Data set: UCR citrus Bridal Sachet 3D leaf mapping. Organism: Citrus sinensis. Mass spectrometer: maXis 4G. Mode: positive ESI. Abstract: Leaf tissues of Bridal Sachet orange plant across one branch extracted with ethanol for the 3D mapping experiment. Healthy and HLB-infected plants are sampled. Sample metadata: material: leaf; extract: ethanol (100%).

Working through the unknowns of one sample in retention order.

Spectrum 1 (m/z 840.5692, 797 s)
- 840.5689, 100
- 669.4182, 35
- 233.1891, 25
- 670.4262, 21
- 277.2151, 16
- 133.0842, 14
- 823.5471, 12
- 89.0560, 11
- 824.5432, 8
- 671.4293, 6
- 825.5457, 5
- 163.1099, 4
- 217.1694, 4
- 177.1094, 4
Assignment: Ion formula C42H82NO15+; adduct and structure open. This scan alone may not settle the call.

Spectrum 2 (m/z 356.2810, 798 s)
- 227.1286, 100 = C12H19O4+ loss of C8H19N
- 121.0608, 24
- 165.0894, 22 = C10H13O2+ loss of C10H25NO2
- 166.0998, 11
- 227.0932, 10
- 177.1107, 9
- 133.0900, 7
- 139.0718, 7
- 209.1317, 7
- 162.9022, 6
- 288.1200, 6
- 354.3763, 6
- 286.9921, 5
- 341.1822, 5
Assignment: Tentatively CC(C)(C)CC(C)(C)c1ccc(OCCOCCOCCO)cc1 (C20H34O4, [M+NH4]+). This scan alone may not settle the call.
Possible structures for C20H34O4 [M+NH4]+ (probability): CC(C)(C)CC(C)(C)c1ccc(OCCOCCOCCO)cc1 0.58; CCCCCC(C)(C)c1ccc(OCCOCCOCCO)cc1 0.03; not listed 0.39

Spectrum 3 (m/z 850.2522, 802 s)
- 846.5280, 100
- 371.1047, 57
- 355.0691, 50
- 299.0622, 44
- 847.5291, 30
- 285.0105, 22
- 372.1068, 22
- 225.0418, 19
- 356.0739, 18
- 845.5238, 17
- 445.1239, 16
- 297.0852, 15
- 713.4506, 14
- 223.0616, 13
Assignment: Likely siloxane background ion. This scan alone may not settle the call.

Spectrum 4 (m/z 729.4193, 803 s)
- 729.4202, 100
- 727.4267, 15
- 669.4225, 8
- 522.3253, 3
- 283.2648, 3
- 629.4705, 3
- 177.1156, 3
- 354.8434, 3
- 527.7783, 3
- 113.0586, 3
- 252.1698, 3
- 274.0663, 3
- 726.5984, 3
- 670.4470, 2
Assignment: Ion formula C36H66KO12+; adduct and structure open. Another ion of the same compound would help confirm this.

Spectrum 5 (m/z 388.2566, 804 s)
- 371.2294, 100 = C16H35O9+ loss of NH3
- 133.0826, 38
- 89.0580, 19 = C4H9O2+
- 371.2696, 15
- 177.1089, 14
- 239.1522, 10
- 283.1796, 10
- 372.2180, 9 = C15H34NO9+ loss of CH4
- 80.9428, 8
- 175.0970, 8 = C8H15O4+
- 221.1275, 8
- 131.0694, 7 = C6H11O3+
- 177.0151, 7
- 149.0205, 7
Assignment: Tentatively Octaethylene glycol, OCCOCCOCCOCCOCCOCCOCCOCCO (C16H34O9, [M+NH4]+). This scan alone may not settle the call.
Possible structures for C16H34O9 [M+NH4]+ (probability): Octaethylene glycol, OCCOCCOCCOCCOCCOCCOCCOCCO 0.58; not listed 0.42

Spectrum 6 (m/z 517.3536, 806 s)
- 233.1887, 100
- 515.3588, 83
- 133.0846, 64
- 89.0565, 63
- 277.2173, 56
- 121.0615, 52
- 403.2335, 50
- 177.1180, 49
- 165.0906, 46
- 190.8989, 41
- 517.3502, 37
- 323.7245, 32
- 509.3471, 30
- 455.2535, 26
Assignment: Best ion formula, uncertain: C28H51O8+. What was isolated is the M+2 isotope of that ion.

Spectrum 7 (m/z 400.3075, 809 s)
- 271.1552, 100 = C14H23O5+ loss of C8H19N
- 383.2798, 48 = C22H39O5+ loss of NH3
- 121.0618, 15
- 165.0895, 15 = C10H13O2+
- 384.2888, 11
- 272.1558, 9
- 89.0565, 8
- 133.0833, 6
- 400.3084, 6 = precursor
- 233.1919, 6
- 384.2559, 4
- 147.0765, 4
- 183.1000, 3
- 271.1137, 3
Assignment: Ion formula C22H42NO5+; adduct and structure open. This scan alone may not settle the call.

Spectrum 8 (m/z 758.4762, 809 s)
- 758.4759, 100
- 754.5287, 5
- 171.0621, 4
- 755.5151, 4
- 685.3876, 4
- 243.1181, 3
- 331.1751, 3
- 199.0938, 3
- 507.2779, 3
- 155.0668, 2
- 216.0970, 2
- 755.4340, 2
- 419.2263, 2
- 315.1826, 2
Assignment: Best ion formula, uncertain: C32H72NO18+. Another ion of the same compound would help confirm this.

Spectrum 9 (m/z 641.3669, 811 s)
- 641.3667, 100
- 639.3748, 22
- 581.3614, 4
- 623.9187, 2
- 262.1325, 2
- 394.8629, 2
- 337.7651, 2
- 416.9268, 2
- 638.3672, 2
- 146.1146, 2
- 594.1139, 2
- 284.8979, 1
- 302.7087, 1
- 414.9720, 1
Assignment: Ion formula C32H58KO10+; adduct and structure open. Another ion of the same compound would help confirm this.

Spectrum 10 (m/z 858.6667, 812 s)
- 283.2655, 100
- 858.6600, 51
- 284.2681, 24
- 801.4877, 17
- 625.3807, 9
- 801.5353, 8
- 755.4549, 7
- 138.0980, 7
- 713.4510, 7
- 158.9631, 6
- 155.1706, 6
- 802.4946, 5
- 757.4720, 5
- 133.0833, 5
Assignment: Ion formula C48H92NO11+; adduct and structure open. This scan alone may not settle the call.

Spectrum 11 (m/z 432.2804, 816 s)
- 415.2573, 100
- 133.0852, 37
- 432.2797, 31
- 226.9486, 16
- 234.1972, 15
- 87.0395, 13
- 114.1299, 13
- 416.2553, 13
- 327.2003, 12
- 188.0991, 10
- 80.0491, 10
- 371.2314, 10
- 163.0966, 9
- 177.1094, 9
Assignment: Ion formula C18H42NO10+; adduct and structure open. This scan alone may not settle the call.

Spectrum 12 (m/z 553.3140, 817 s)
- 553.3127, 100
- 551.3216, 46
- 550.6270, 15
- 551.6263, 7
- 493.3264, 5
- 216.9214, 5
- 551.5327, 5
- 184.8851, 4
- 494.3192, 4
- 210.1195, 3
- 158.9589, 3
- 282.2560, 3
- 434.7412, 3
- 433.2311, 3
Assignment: Ion formula C28H50KO8+; adduct and structure open. Another ion of the same compound would help confirm this.

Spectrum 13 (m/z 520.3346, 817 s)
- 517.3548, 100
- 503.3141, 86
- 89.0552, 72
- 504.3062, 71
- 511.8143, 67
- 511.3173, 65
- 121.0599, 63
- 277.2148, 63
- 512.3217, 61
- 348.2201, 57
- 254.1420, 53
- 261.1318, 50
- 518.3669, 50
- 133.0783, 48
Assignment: Best ion formula, uncertain: C22H50NO12+. This scan alone may not settle the call. Some main peaks are unassigned, so the spectrum may be mixed.

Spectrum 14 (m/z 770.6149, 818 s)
- 283.2638, 100 = C18H35O2+
- 770.6183, 51 = precursor
- 284.2683, 18
- 713.4413, 4
- 321.2424, 4 = C20H33O3+
- 277.2183, 4
- 285.2714, 3
Assignment: Tentatively CCCCCCCCCCCCCCCC(=O)OCCOCCOCCOCCOCCOCCOCCOc1ccc(CCCCCCCC)cc1 or a related isomer (C44H80O9, [M+NH4]+). Likely class: Benzene and substituted derivatives.
Possible structures for C44H80O9 [M+NH4]+ (probability): CCCCCCCCCCCCCCCC(=O)OCCOCCOCCOCCOCCOCCOCCOc1ccc(CCCCCCCC)cc1 0.42; CCCCCCCCCCCCCCCC(=O)OCCOCCOCCOCCOCCOCCOCCOc1ccc(C(C)(C)CC(C)(C)C)cc1 (in silico) 0.03; not listed 0.55

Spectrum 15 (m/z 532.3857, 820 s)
- 532.3853, 100 = precursor
- 515.3587, 69 = C28H51O8+ loss of NH3
- 516.3621, 23
- 233.1896, 20
- 277.2168, 20 = C18H29O2+
- 403.2344, 16 = C20H35O8+ loss of C8H19N
- 133.0835, 15
- 89.0554, 10
- 165.0904, 10 = C10H13O2+
- 121.0615, 8
- 177.1122, 8
- 321.2427, 5
- 234.1923, 5
- 517.3643, 4
Assignment: [M+NH4]+ of C28H50O8, probably CC(C)(C)CC(C)(C)c1ccc(OCCOCCOCCOCCOCCOCCOCCO)cc1. Likely class: Benzene and substituted derivatives.
Possible structures for C28H50O8 [M+NH4]+ (probability): CC(C)(C)CC(C)(C)c1ccc(OCCOCCOCCOCCOCCOCCOCCO)cc1 0.76; CCCCCC(C)(C)c1ccc(OCCOCCOCCOCCOCCOCCOCCO)cc1 0.04; not listed 0.20

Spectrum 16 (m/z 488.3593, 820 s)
- 471.3328, 100 = C26H47O7+ loss of NH3
- 488.3594, 74 = precursor
- 359.2072, 38 = C18H31O7+ loss of C8H19N
- 472.3365, 23
- 277.2158, 18
- 233.1895, 16
- 133.0837, 13
- 121.0622, 13
- 89.0551, 12
- 165.0891, 11 = C10H13O2+
- 177.1096, 10
- 360.2137, 7
- 209.1152, 5 = C12H17O3+
- 278.2207, 4
Assignment: [M+NH4]+ of C26H46O7, probably CC(C)(C)CC(C)(C)c1ccc(OCCOCCOCCOCCOCCOCCO)cc1. Likely class: Benzene and substituted derivatives.
Possible structures for C26H46O7 [M+NH4]+ (probability): CC(C)(C)CC(C)(C)c1ccc(OCCOCCOCCOCCOCCOCCO)cc1 0.76; not listed 0.24

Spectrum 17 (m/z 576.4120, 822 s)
- 576.4125, 100 = precursor
- 559.3856, 42 = C30H55O9+ loss of NH3
- 560.3885, 13
- 277.2175, 9 = C18H29O2+
- 133.0833, 9
- 233.1901, 8
- 447.2602, 6 = C22H39O9+ loss of C8H19N
- 89.0555, 6
- 177.1105, 4
- 165.0899, 3 = C10H13O2+
- 121.0618, 3
- 321.2445, 2
- 561.3912, 2
- 221.1371, 2 = C10H21O5+
Assignment: [M+NH4]+ of C30H54O9, probably Anapoe-X-114, CC(C)(C)CC(C)(C)c1ccc(OCCOCCOCCOCCOCCOCCOCCOCCO)cc1. Likely class: Benzene and substituted derivatives.
Possible structures for C30H54O9 [M+NH4]+ (probability): Anapoe-X-114, CC(C)(C)CC(C)(C)c1ccc(OCCOCCOCCOCCOCCOCCOCCOCCO)cc1 0.75; CCCCCCCCc1ccc(OCCOCCOCCOCCOCCOCCOCCOCCO)cc1 0.04; not listed 0.21

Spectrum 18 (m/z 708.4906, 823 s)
- 708.4905, 100 = precursor
- 691.4642, 15 = C36H67O12+ loss of NH3
- 233.1889, 14
- 277.2173, 11 = C18H29O2+
- 133.0832, 10
- 89.0554, 9
- 692.4636, 6
- 177.1103, 4
- 121.0612, 3
- 234.1929, 3
- 147.0763, 3
- 165.0891, 2 = C10H13O2+
- 693.4707, 2
- 87.0401, 2
Assignment: Tentatively Octoxynol-11, CC(C)(C)CC(C)(C)c1ccc(OCCOCCOCCOCCOCCOCCOCCOCCOCCOCCOCCO)cc1 (C36H66O12, [M+NH4]+).
Possible structures for C36H66O12 [M+NH4]+ (probability): Octoxynol-11, CC(C)(C)CC(C)(C)c1ccc(OCCOCCOCCOCCOCCOCCOCCOCCOCCOCCOCCO)cc1 0.52; CCCCCCCCc1ccc(OCCOCCOCCOCCOCCOCCOCCOCCOCCOCCOCCO)cc1 0.11; not listed 0.37

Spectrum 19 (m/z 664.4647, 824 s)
- 664.4650, 100 = precursor
- 647.4377, 19 = C34H63O11+ loss of NH3
- 233.1905, 14
- 277.2174, 12 = C18H29O2+
- 133.0833, 9
- 89.0554, 9
- 648.4398, 8
- 177.1124, 5
- 121.0617, 3
- 165.0899, 3 = C10H13O2+
- 147.0780, 3
- 278.2190, 2
- 234.1921, 2
- 321.2413, 2 = C20H33O3+
Assignment: Tentatively Oxtoxynol-10, CC(C)(C)CC(C)(C)c1ccc(OCCOCCOCCOCCOCCOCCOCCOCCOCCOCCO)cc1 (C34H62O11, [M+NH4]+). Likely class: Benzene and substituted derivatives.
Possible structures for C34H62O11 [M+NH4]+ (probability): Oxtoxynol-10, CC(C)(C)CC(C)(C)c1ccc(OCCOCCOCCOCCOCCOCCOCCOCCOCCOCCO)cc1 0.60; CCCCCCCCc1ccc(OCCOCCOCCOCCOCCOCCOCCOCCOCCOCCO)cc1 0.10; CCCCCC(C)(C)c1ccc(OCCOCCOCCOCCOCCOCCOCCOCCOCCOCCO)cc1 0.04; not listed 0.26

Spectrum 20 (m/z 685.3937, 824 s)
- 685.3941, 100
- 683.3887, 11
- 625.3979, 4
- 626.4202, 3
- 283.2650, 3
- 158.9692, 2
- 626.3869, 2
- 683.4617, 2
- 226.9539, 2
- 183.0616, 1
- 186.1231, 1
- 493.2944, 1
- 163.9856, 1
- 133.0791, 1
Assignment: Ion formula C34H62KO11+; adduct and structure open. Another ion of the same compound would help confirm this.

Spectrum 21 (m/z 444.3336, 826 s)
- 427.3063, 100 = C24H43O6+ loss of NH3
- 315.1807, 73 = C16H27O6+ loss of C8H19N
- 444.3319, 44 = precursor
- 428.3094, 19
- 121.0613, 19
- 133.0845, 16
- 316.1835, 13
- 233.1917, 12
- 165.0892, 12 = C10H13O2+
- 277.2162, 10
- 89.0550, 8
- 147.0782, 6
- 177.1101, 4
- 234.1907, 3
Assignment: [M+NH4]+ of C24H42O6, probably CC(C)(C)CC(C)(C)c1ccc(OCCOCCOCCOCCOCCO)cc1. Likely class: Benzene and substituted derivatives.
Possible structures for C24H42O6 [M+NH4]+ (probability): CC(C)(C)CC(C)(C)c1ccc(OCCOCCOCCOCCOCCO)cc1 0.75; CCCCCC(C)(C)c1ccc(OCCOCCOCCOCCOCCO)cc1 0.05; not listed 0.20

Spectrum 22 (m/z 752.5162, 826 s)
- 752.5166, 100 = precursor
- 233.1905, 15
- 735.4875, 12 = C38H71O13+ loss of NH3
- 277.2158, 12 = C18H29O2+
- 736.4964, 11
- 89.0552, 8
- 133.0839, 7
- 147.0771, 4
- 165.0892, 4 = C10H13O2+
- 177.1103, 3
- 234.1952, 3
- 121.0612, 3
- 737.4971, 3
- 321.2411, 2 = C20H33O3+
Assignment: Tentatively CC(C)(C)CC(C)(C)c1ccc(OCCOCCOCCOCCOCCOCCOCCOCCOCCOCCOCCOCCO)cc1 or a related isomer (C38H70O13, [M+NH4]+).
Possible structures for C38H70O13 [M+NH4]+ (probability): CC(C)(C)CC(C)(C)c1ccc(OCCOCCOCCOCCOCCOCCOCCOCCOCCOCCOCCOCCO)cc1 0.46; CCCCCCCCc1ccc(OCCOCCOCCOCCOCCOCCOCCOCCOCCOCCOCCOCCO)cc1 0.12; not listed 0.42

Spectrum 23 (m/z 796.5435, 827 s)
- 796.5406, 100 = precursor
- 233.1892, 19
- 133.0845, 11
- 779.5106, 11 = C40H75O14+ loss of NH3
- 277.2151, 11 = C18H29O2+
- 89.0560, 7
- 780.5177, 6
- 625.3887, 5
- 278.2194, 4
- 626.4064, 4 = C30H60NO12+ loss of C10H18O2
- 234.1951, 4
- 165.0882, 4
- 121.0616, 3
- 149.0963, 3 = C10H13O+
Assignment: Best ion formula, uncertain: C40H78NO14+.

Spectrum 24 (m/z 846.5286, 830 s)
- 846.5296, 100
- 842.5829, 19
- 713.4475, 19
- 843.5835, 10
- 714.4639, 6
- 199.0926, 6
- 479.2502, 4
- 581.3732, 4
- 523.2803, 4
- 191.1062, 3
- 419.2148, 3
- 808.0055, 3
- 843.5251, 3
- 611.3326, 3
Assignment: Ion formula C36H80NO20+; adduct and structure open. Another ion of the same compound would help confirm this.

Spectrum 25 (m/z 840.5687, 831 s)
- 840.5703, 100 = precursor
- 669.4272, 20
- 233.1889, 15
- 277.2166, 15 = C18H29O2+
- 89.0538, 10
- 133.0833, 9
- 177.1110, 8
- 823.5352, 7 = C42H79O15+ loss of NH3
- 824.5492, 6
- 278.2225, 6
- 121.0633, 6 = C8H9O+
- 713.4491, 5
- 670.4271, 5
- 714.4470, 5
Assignment: Ion formula C42H82NO15+; adduct and structure open. This scan alone may not settle the call.

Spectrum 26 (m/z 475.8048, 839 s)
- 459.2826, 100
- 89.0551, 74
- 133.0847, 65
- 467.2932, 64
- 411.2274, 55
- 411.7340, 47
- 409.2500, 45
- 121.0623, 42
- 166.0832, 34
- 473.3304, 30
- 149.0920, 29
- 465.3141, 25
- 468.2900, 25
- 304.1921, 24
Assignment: Unknown.

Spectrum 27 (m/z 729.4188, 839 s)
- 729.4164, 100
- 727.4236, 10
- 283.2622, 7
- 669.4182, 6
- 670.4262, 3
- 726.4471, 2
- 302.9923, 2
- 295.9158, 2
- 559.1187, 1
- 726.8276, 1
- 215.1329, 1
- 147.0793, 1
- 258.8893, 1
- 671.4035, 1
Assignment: Ion formula C36H66KO12+; adduct and structure open. Another ion of the same compound would help confirm this.

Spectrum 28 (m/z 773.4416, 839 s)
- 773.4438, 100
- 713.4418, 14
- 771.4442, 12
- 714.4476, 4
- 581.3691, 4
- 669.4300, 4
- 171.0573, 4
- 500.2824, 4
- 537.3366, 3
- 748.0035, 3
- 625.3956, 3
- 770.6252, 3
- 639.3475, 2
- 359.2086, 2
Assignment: Best ion formula, uncertain: C41H66NaO12+. This scan alone may not settle the call.

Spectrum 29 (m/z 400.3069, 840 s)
- 271.1545, 100 = C14H23O5+ loss of C8H19N
- 383.2809, 53 = C22H39O5+ loss of NH3
- 272.1573, 13
- 400.3079, 10 = precursor
- 133.0838, 10
- 165.0882, 9
- 384.2853, 8
- 209.1144, 7 = C12H17O3+ loss of C10H25NO2
- 89.0558, 6
- 121.0656, 6 = C8H9O+
- 147.0804, 5 = C10H11O+
- 177.1098, 4
- 277.2223, 4
- 233.1886, 4
Assignment: Tentatively Triton X-45(n=4), CC(C)(C)CC(C)(C)c1ccc(OCCOCCOCCOCCO)cc1 (C22H38O5, [M+NH4]+). Likely class: Benzene and substituted derivatives.
Possible structures for C22H38O5 [M+NH4]+ (probability): Triton X-45(n=4), CC(C)(C)CC(C)(C)c1ccc(OCCOCCOCCOCCO)cc1 0.67; CCCCCC(C)(C)c1ccc(OCCOCCOCCOCCO)cc1 0.03; not listed 0.30
